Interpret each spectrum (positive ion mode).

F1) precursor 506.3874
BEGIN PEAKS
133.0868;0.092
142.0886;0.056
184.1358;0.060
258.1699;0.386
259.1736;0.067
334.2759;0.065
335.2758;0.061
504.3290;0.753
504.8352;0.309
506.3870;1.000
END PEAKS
Formula: undetermined. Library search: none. Retention time: 7.1 min.

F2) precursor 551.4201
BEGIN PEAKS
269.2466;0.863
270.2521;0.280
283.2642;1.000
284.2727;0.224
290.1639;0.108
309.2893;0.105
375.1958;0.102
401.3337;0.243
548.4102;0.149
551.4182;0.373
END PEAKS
Likely formula C29H58O9 ([M+H]+, ion C29H59O9+). Likely class: Glycerolipids. This scan alone may not settle the call. Confidence 0.87. Retention time: 7.3 min.
Structure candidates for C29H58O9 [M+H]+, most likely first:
- CCCCCCCCCCCCCCCC(=O)OCCOCC(COCCOCCOCCO)OCCO (in silico): 4%
- CCCCCCCCCCCCCCCC(=O)OCCOCCOCC(O)COCCOCCOCCO (in silico): 4%
- CCCCCCCCCCCCCCCC(=O)OCCOC(COCCO)COCCOCCOCCO (in silico): 3%
- other: 89%
Peak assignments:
- 551.4182 = precursor
- 283.2642 = C18H35O2+
- 269.2466 = C17H33O2+

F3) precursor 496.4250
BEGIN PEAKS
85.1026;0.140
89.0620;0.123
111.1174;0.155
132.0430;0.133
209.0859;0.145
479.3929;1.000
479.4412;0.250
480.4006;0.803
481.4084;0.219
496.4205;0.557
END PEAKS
Best ion formula, uncertain: C26H58NO7+. This scan alone may not settle the call. Retention time: 7.3 min.

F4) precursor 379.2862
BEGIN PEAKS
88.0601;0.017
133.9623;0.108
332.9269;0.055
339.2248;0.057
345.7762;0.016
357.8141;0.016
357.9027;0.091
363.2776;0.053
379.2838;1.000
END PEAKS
The ion is C21H40NaO4+. This ion alone may not settle the call. Retention time: 7.4 min.

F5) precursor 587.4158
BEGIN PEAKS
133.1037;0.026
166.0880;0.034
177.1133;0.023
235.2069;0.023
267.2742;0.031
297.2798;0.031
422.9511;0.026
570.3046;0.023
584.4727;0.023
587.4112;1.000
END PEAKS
Best ion formula, uncertain: C30H60NaO9+. This ion alone may not settle the call. Retention time: 7.5 min.

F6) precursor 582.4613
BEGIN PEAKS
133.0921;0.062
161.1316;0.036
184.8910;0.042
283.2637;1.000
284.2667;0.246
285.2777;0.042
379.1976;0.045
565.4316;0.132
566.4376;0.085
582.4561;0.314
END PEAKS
Likely CCCCCCCCCCCCCCCC(=O)OCCOCCOCCOCCOCCOCCOCCO or a close isomer (C30H60O9, [M+NH4]+). Likely class: Fatty Acyls. Confidence 0.70. Retention time: 7.6 min.
Structure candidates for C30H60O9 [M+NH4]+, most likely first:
- CCCCCCCCCCCCCCCC(=O)OCCOCCOCCOCCOCCOCCOCCO: 70%
- other: 30%
Peak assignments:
- 582.4561 = precursor
- 565.4316 = C30H61O9+ (loss of NH3)
- 285.2777 = C18H37O2+
- 283.2637 = C18H35O2+

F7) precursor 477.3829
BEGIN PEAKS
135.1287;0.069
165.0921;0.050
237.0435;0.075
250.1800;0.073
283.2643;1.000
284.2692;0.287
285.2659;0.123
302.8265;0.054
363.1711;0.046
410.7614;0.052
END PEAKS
Best ion formula, uncertain: C26H53O7+. This ion alone may not settle the call. Confidence 0.85. Retention time: 7.6 min.
Peak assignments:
- 283.2643 = C18H35O2+
- 165.0921 = C10H13O2+

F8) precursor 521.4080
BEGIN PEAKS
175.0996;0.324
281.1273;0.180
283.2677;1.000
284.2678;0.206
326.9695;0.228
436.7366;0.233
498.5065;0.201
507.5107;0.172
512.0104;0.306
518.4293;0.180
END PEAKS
Best ion formula, uncertain: C28H57O8+. This scan alone may not settle the call. Much of the strong signal is not assigned to this ion. Retention time: 7.6 min.

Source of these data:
Organism or sample type: Homo sapiens
Mass spectrometer: maXis
Study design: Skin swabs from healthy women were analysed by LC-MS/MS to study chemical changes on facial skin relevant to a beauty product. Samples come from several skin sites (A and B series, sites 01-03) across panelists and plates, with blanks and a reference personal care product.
Extract: ethanol-water 1:1
Clinical group: healthy
Material: facial skin swab
Method: C18 reverse phase, ESI positive, maXis
Project: Shiseido skin samples
Tags: skin, beauty products
